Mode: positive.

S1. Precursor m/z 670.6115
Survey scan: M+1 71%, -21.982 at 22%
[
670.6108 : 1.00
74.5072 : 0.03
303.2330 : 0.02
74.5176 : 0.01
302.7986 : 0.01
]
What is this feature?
Composition C42H81NNaO3+; not identified further. This ion alone may not settle the call. It comes off at 18.1 min. CE 32.

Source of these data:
MS platform: Thermo Q Exactive HF-X Orbitrap
Study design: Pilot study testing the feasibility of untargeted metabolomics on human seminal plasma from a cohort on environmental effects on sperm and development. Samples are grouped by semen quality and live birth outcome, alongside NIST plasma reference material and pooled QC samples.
Run type: pooled QC
This injection: chromatography: Reversed phase; Acquity UPLC HSS T3 C18 (100 x 2.1mm, 1.8um); material: Seminal plasma
Project: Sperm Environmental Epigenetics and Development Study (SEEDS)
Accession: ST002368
